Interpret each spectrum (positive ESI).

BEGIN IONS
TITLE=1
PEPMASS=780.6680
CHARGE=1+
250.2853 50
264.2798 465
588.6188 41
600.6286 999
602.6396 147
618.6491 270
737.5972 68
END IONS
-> The ion is C47H90NO7+. This scan alone may not settle the call. RT = 24.0 min

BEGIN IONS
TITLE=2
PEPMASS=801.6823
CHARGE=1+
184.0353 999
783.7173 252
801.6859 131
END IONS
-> Ion formula probably C46H94N2O6P+. This scan alone may not settle the call. RT = 24.1 min

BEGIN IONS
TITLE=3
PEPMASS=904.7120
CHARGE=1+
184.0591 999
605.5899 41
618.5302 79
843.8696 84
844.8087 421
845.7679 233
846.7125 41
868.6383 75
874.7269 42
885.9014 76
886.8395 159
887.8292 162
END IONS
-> Probably PC O-46:6, C54H98NO7P, as [M+H]+. This scan alone may not settle the call. RT = 24.1 min

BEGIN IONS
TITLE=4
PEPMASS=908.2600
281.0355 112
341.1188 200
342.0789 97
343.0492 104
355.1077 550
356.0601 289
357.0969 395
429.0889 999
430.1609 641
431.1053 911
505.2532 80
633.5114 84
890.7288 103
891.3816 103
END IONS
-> Likely siloxane background ion. This scan alone may not settle the call. RT = 24.2 min

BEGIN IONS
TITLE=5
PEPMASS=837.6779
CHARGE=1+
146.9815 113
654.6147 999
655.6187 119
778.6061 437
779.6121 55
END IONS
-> Neutral losses: C3H9N to 778.6061. Assigned ions: 778.6061 C44H86NNaO6P+, 146.9815 C2H5NaO4P+. Probably SM 42:1;O2, C47H95N2O6P, as [M+Na]+. RT = 24.2 min

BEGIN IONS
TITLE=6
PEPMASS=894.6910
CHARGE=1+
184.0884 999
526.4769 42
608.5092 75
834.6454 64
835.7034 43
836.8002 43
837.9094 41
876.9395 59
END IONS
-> Probably PC 44:4, C52H96NO8P, as [M+H]+. This scan alone may not settle the call. RT = 24.3 min

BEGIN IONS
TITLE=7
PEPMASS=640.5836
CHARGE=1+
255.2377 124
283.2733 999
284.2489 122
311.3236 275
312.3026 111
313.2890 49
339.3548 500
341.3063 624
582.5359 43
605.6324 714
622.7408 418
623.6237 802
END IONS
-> Ion formula probably C39H78NO5+. Much of the strong signal is not assigned to this ion. RT = 24.3 min

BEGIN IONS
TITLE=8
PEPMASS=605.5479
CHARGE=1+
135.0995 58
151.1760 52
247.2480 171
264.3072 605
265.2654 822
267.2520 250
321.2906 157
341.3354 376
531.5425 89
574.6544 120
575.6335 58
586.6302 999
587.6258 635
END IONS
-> The ion is C39H73O4+. This scan alone may not settle the call. RT = 24.4 min

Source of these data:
Organism or sample type: Homo sapiens
MS platform: LTQ Velos ETD
Method: LC-MS/MS lipidomics, positive mode
Material: blood plasma
Project: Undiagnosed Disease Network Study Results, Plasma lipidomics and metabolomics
